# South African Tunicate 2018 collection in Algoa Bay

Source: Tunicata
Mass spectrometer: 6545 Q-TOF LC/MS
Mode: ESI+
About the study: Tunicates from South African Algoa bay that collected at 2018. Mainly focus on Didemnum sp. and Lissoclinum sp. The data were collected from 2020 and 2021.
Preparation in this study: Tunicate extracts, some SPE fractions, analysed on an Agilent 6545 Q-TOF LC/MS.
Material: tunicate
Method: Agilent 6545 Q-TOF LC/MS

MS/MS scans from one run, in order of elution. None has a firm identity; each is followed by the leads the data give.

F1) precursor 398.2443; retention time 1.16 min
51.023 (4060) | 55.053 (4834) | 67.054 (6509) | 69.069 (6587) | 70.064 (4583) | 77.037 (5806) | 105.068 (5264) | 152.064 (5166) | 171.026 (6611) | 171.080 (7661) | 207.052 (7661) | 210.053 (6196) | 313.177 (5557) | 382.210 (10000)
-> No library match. Formula: undetermined. By mass alone: 70.064 C4H8N+, 69.069 C5H9+, 67.054 C5H7+, 51.023 C4H3+. Often a marker: 70.064 (proline immonium); isomers are possible.

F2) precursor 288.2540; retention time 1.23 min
53.039 (810) <C4H5+> | 55.055 (6924) <C4H7+> | 57.069 (7158) <C4H9+> | 58.074 (921) | 65.039 (1254) <C5H5+> | 67.055 (1949) <C5H7+> | 68.050 (1102) <C4H6N+> | 70.065 (10000) <C4H8N+> | 79.054 (1484) <C6H7+> | 81.071 (734) | 88.075 (2247) <C4H10NO+> | 91.054 (1490) <C7H7+> | 106.085 (789) <C4H12NO2+> | 150.024 (714)
-> [M+H]+ of C16H33NO3; a weak lead is Lauryl diethanolamide, CCCCCCCCCCCC(=O)N(CCO)CCO or something close to it. Estimated probability 0.61.
Possible structures for C16H33NO3 [M+H]+ (probability): Lauryl diethanolamide, CCCCCCCCCCCC(=O)N(CCO)CCO: 61%; none of these: 39%

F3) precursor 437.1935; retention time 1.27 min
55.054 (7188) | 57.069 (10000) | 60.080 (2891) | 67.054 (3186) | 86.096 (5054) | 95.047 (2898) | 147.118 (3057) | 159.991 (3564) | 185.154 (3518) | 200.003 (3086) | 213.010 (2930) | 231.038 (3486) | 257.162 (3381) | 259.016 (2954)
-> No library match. Formula: undetermined. By mass alone: 86.096 C5H12N+, 67.054 C5H7+, 60.080 C3H10N+, 57.069 C4H9+, 55.054 C4H7+. Often a marker: 86.096 (leucine or isoleucine immonium); isomers are possible.

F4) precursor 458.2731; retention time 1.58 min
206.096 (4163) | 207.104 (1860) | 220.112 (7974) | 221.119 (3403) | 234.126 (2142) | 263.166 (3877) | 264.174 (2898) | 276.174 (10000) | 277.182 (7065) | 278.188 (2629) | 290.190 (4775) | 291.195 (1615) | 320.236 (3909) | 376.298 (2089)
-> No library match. Formula candidates: C27H40NO3S+, score 0.32.

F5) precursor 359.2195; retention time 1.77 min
57.034 (1010) | 57.070 (1489) <C4H9+> | 67.055 (1259) <C5H7+> | 83.086 (1198) <C6H11+> | 93.069 (1522) <C7H9+> | 95.084 (3521) | 119.085 (2766) <C9H11+> | 121.099 (1531) | 126.021 (7168) | 129.053 (1116) <C4H10NaO3+> | 131.085 (1155) <C10H11+> | 135.116 (1167) <C10H15+> | 149.059 (3516) <C9H9O2+> | 359.220 (10000) <C20H32NaO4+ precursor>
-> Best ion formula, uncertain: C20H32NaO4+. Estimated probability 0.85.
Possible structures for C20H32O4 [M+Na]+ (probability): Prostaglandin A1, CCCCCC(O)C=CC1C=CC(=O)C1CCCCCCC(=O)O: 24%; PGB1, CCCCCC(O)C=CC1=C(CCCCCCC(=O)O)C(=O)CC1: 9%; none of these: 67%

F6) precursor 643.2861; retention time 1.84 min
67.054 (5278) <C5H7+> | 79.054 (3135) <C6H7+> | 81.070 (3650) <C6H9+> | 91.054 (3574) <C7H7+> | 95.085 (2712) <C7H11+> | 98.984 (2788) | 119.085 (5127) <C9H11+> | 131.085 (2681) <C10H11+> | 133.101 (2842) <C10H13+> | 176.993 (4021) <C3H7NaO5P+> | 203.054 (2903) <C6H12NaO6+> | 265.008 (3284) <C6H11NaO8P+> | 283.020 (10000) | 463.221 (4968) <C23H37NaO6P+>
-> Probably LPI 20:4, C29H49O12P, as [M+Na]+. Estimated probability 0.87.

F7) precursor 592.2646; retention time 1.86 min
120.966 (626) | 189.986 (628) | 207.998 (2107) <C3H8NNaO6P+> | 283.019 (358) <C6H13NaO9P+> | 385.274 (721) <C25H37O3+> | 425.265 (723) | 487.221 (2688) | 488.225 (1109) | 489.209 (370) | 489.226 (360) | 505.233 (6157) | 506.235 (3384) | 574.259 (482) | 592.264 (10000) <C28H44NNaO9P+ precursor>
-> A weak lead: LPS 22:6, C28H44NO9P, [M+Na]+. Estimated probability 0.61.

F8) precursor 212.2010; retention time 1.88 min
55.018 (1467) <C3H3O+> | 55.055 (3167) <C4H7+> | 56.049 (7456) <C3H6N+> | 56.061 (1195) | 57.070 (4260) <C4H9+> | 58.029 (1736) <C2H4NO+> | 67.053 (1089) | 68.049 (1559) <C4H6N+> | 69.070 (2184) <C5H9+> | 70.065 (10000) <C4H8N+> | 84.080 (7378) <C5H10N+> | 85.085 (1315) | 86.095 (2198) | 115.054 (1580)
-> Ion C13H26NO+, likely [M+H]+ of C13H25NO; structure open. Estimated probability 0.73.

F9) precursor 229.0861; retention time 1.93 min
51.023 (4368) <C4H3+> | 52.031 (3982) | 55.017 (623) <C3H3O+> | 65.038 (2041) <C5H5+> | 68.997 (897) <C3HO2+> | 77.038 (10000) <C6H5+ phenyl> | 78.041 (925) | 79.054 (539) <C6H7+ from *c1ccccc1> | 80.024 (1272) | 95.049 (446) <C6H7O+> | 108.020 (1710) <C6H4O2+•> | 115.053 (519) | 139.054 (1157) <C11H7+> | 142.073 (883)
-> [M+H]+ of C14H12O3, probably oxybenzone, COc1ccc(C(=O)c2ccccc2)c(O)c1. Estimated probability 0.75.
Possible structures for C14H12O3 [M+H]+ (probability): oxybenzone, COc1ccc(C(=O)c2ccccc2)c(O)c1: 75%; none of these: 25%

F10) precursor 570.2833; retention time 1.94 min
67.053 (1204) <C5H7+> | 88.039 (10000) <C3H6NO2+> | 98.983 (1331) | 106.050 (8828) <C3H8NO3+> | 117.069 (1740) <C9H9+> | 119.085 (1161) <C9H11+> | 155.010 (1608) <C3H8O5P+> | 173.022 (2477) <C3H10O6P+> | 173.132 (1644) <C13H17+> | 215.177 (1283) | 311.237 (1097) <C22H31O+> | 385.274 (9746) <C25H37O3+> | 386.277 (4175) | 387.288 (2207) <C25H39O3+>
-> Probably LPS 22:6, C28H44NO9P, as [M+H]+. Estimated probability 0.77.

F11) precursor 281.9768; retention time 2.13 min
62.015 (1710) | 81.069 (836) | 88.031 (3589) <C7H4+•> | 89.035 (1022) | 114.034 (2354) | 115.041 (10000) <C8H5N+•> | 116.045 (1680) | 117.068 (745) | 124.018 (677) | 143.036 (2366) <C9H5NO+•> | 166.948 (3557) <C7H4Br+> | 168.946 (1687) | 193.960 (2571) <C8H5BrN+> | 195.956 (1843)
-> Best ion formula, uncertain: C11H9BrNO3+. Estimated probability 0.55.

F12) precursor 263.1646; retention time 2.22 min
51.023 (4324) <C4H3+> | 55.054 (2681) <C4H7+> | 65.038 (1647) <C5H5+> | 77.039 (8027) <C6H5+> | 78.046 (1213) <C6H6+•> | 79.054 (10000) <C6H7+> | 91.054 (5234) <C7H7+> | 93.070 (1576) <C7H9+> | 103.054 (1782) <C8H7+> | 104.060 (2805) | 115.055 (3484) <C9H7+> | 117.072 (1533) | 119.086 (1584) <C9H11+> | 131.083 (1444)
-> Ion C16H23O3+, likely [M+H]+ of C16H22O3; structure open. Estimated probability 0.89.

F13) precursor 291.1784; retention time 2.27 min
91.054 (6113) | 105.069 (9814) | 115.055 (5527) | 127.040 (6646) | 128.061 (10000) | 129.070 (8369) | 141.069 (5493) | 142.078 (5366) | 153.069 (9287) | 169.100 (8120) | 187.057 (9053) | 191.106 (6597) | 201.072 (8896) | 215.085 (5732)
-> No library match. Formula: undetermined. By mass alone: 129.070 C10H9+, 115.055 C9H7+, 105.069 C8H9+, 91.054 C7H7+. Often a marker: 91.054 (benzyl or tropylium); isomers are possible.

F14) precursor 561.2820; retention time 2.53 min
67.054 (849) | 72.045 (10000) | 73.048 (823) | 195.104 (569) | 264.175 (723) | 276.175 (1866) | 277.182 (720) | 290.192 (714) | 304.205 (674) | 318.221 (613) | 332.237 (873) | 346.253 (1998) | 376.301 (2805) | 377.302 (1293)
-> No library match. Formula: undetermined. By mass alone: 72.045 C3H6NO+, 67.054 C5H7+.

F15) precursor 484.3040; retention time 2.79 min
57.034 (4851) <C3H5O+> | 57.070 (10000) <C4H9+> | 60.044 (5933) <C2H6NO+> | 61.047 (901) | 70.029 (1323) <C3H4NO+> | 71.085 (2450) <C5H11+> | 75.043 (1299) <C3H7O2+> | 83.086 (1344) <C6H11+> | 85.101 (1416) <C6H13+> | 88.039 (7153) <C3H6NO2+> | 89.041 (618) | 97.029 (608) <C5H5O2+> | 98.984 (8247) <H4O4P+> | 124.999 (759)
-> Probably LPS O-16:0, C22H46NO8P, as [M+H]+. Estimated probability 0.85.

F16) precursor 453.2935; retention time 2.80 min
57.070 (10000) <C4H9+> | 58.040 (5352) | 75.027 (6348) | 77.038 (6914) <C6H5+> | 81.069 (5527) <C6H9+> | 89.059 (9927) | 90.063 (6802) | 93.071 (6636) | 98.067 (6787) | 121.099 (6743) | 128.032 (5347) <C3H7NNaO3+> | 141.020 (6523) | 161.130 (5503) | 366.262 (6899)
-> Best ion formula, uncertain: C22H42N2NaO6+. Another ion of the same compound would help confirm this. Estimated probability 0.74.

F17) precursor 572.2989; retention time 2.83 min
60.045 (1378) <C2H6NO+> | 81.069 (2057) <C6H9+> | 88.039 (8945) <C3H6NO2+> | 93.070 (1576) <C7H9+> | 95.085 (953) <C7H11+> | 106.050 (10000) <C3H8NO3+> | 107.053 (1256) | 163.109 (920) | 173.020 (1801) <C3H10O6P+> | 242.044 (1565) <C13H8NO4+> | 295.242 (1649) <C22H31+> | 313.251 (1842) <C22H33O+> | 387.289 (8472) <C25H39O3+> | 388.292 (3921)
-> Probably LPS 22:5, C28H46NO9P, as [M+H]+. Estimated probability 0.74.

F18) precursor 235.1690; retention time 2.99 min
57.070 (10000) <C4H9+> | 58.073 (498) | 83.085 (363) | 86.096 (662) | 93.068 (533) | 95.073 (327) | 104.014 (377) | 119.085 (368) | 123.043 (374) | 124.046 (307) | 163.077 (478) | 179.107 (3262) <C11H15O2+> | 180.109 (1135) | 235.169 (4097) <C15H23O2+ precursor>
-> [M+H]+ of C15H22O2; best candidate, uncertain: 3,5-Ditert-butyl-4-hydroxybenzaldehyde, CC(C)(C)c1cc(C=O)cc(C(C)(C)C)c1O. A better scan would help confirm this. Estimated probability 0.65.
Possible structures for C15H22O2 [M+H]+ (probability): 3,5-Ditert-butyl-4-hydroxybenzaldehyde, CC(C)(C)c1cc(C=O)cc(C(C)(C)C)c1O: 65%; 3,5-Di-tert-butylsalicylaldehyde, CC(C)(C)c1cc(C=O)c(O)c(C(C)(C)C)c1: 17%; 3,5-Di-tert-butylbenzoic acid, CC(C)(C)c1cc(C(=O)O)cc(C(C)(C)C)c1: 3%; none of these: 15%

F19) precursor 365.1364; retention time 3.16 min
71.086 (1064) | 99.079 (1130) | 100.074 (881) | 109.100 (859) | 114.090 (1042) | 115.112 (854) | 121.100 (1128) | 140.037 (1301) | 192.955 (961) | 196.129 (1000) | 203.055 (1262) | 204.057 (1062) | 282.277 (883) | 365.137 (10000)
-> Best ion formula, uncertain: C20H22NaO5+. A better scan would help confirm this.

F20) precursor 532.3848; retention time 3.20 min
57.070 (2407) <C4H9+> | 72.043 (1902) | 89.060 (10000) | 121.064 (1940) <C8H9O+> | 133.085 (6147) | 147.079 (1429) <C10H11O+> | 177.113 (4561) | 184.072 (1764) <C9H12O4+•> | 277.216 (2747) <C18H29O2+> | 321.242 (1444) | 403.232 (3274) <C20H35O8+> | 447.251 (2286) | 515.355 (3770) <C28H51O8+> | 516.358 (2416)
-> Best ion formula, uncertain: C28H54NO8+. Estimated probability 0.79.
Possible structures for C28H50O8 [M+NH4]+ (probability): CC(C)(C)CC(C)(C)c1ccc(OCCOCCOCCOCCOCCOCCOCCO)cc1: 36%; CCCCCCCCc1ccc(OCCOCCOCCOCCOCCOCCOCCO)cc1: 7%; none of these: 57%

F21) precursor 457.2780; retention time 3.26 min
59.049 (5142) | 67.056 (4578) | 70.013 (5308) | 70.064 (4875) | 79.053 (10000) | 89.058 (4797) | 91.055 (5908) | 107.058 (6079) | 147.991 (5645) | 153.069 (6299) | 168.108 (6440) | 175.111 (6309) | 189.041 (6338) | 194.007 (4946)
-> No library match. Formula: undetermined. By mass alone: 91.055 C7H7+, 79.053 C6H7+, 59.049 C3H7O+. Often a marker: 91.055 (benzyl or tropylium); isomers are possible.

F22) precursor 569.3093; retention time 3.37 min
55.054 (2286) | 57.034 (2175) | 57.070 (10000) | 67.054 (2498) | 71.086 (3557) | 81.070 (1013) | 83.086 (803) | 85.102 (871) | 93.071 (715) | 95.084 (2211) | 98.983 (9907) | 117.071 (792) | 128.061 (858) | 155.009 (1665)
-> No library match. Formula candidates: C26H50O11P+, score 0.64. Top candidate: [M+H]+ of C26H49O11P. If C26H50O11P+: peaks explained: 155.009 C3H8O5P+, 98.983 H4O4P+, 93.071 C7H9+, 85.102 C6H13+, 83.086 C6H11+, 81.070 C6H9+, 71.086 C5H11+, 67.054 C5H7+, 57.070 C4H9+, 57.034 C3H5O+, 55.054 C4H7+.

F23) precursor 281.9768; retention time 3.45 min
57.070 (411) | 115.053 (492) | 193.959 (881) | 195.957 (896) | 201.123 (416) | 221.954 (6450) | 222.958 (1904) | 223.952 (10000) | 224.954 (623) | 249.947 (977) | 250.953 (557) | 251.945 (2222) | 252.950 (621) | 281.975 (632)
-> Likely inorganic or metal-containing ion. Estimated probability 0.80.

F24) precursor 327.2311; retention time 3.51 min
57.070 (3372) <C4H9+> | 67.055 (3208) <C5H7+> | 81.069 (5649) <C6H9+> | 107.086 (3159) <C8H11+> | 119.085 (3694) <C9H11+> | 121.100 (3193) <C9H13+> | 129.069 (3230) <C10H9+> | 133.100 (3823) <C10H13+> | 147.116 (2676) <C11H15+> | 159.117 (6299) <C12H15+> | 171.116 (2708) | 199.147 (3096) <C15H19+> | 310.217 (2603) | 327.231 (10000) <C22H31O2+ precursor>
-> Best ion formula, uncertain: C22H31O2+. Estimated probability 0.66.

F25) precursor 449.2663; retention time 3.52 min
55.054 (1337) <C4H7+> | 57.033 (8726) <C3H5O+> | 57.070 (10000) <C4H9+> | 58.064 (985) | 67.054 (1411) <C5H7+> | 71.085 (4905) <C5H11+> | 79.054 (1125) <C6H7+> | 81.069 (2957) | 85.101 (1664) <C6H13+> | 98.984 (9771) <H4O4P+> | 136.999 (4949) <C3H6O4P+> | 155.010 (4785) <C3H8O5P+> | 155.070 (969) <C8H11O3+> | 233.956 (1134)
-> Best ion formula, uncertain: C22H42O7P+. Estimated probability 0.54.

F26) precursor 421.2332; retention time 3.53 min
55.054 (10000) <C4H7+> | 56.049 (4268) | 57.034 (2542) <C3H5O+> | 57.069 (3567) <C4H9+ from *CCCC> | 60.043 (4717) | 70.074 (2302) | 81.070 (7065) <C6H9+> | 83.086 (3467) <C6H11+> | 99.006 (3467) <C2H4NaO3+> | 126.021 (2817) | 138.020 (2539) | 141.069 (2693) <C11H9+> | 157.098 (3560) | 189.947 (3237)
-> [M+Na]+ of C18H39O7P, probably Tri(butoxyethyl)phosphate, CCCCOCCOP(=O)(OCCOCCCC)OCCOCCCC. Likely class: Organic phosphoric acids and derivatives. A better scan would help confirm this. Estimated probability 0.80.
Possible structures for C18H39O7P [M+Na]+ (probability): Tri(butoxyethyl)phosphate, CCCCOCCOP(=O)(OCCOCCCC)OCCOCCCC: 80%; none of these: 20%

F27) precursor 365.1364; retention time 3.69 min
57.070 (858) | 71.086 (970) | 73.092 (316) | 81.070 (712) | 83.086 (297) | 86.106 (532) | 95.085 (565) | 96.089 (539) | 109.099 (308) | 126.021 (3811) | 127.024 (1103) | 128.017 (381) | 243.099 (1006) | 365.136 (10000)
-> Best ion formula, uncertain: C20H22NaO5+.

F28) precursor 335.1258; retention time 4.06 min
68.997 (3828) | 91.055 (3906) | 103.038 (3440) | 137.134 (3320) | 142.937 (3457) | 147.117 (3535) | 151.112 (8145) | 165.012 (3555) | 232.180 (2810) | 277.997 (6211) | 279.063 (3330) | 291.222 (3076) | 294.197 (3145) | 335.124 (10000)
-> Best ion formula, uncertain: C19H20NaO4+. A better scan would help confirm this.

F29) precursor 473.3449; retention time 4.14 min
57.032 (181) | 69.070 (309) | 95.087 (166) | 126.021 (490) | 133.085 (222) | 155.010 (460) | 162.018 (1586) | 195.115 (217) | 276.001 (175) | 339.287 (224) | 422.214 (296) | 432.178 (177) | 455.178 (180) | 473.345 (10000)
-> Best ion formula, uncertain: C24H50NaO7+. Another ion of the same compound would help confirm this.
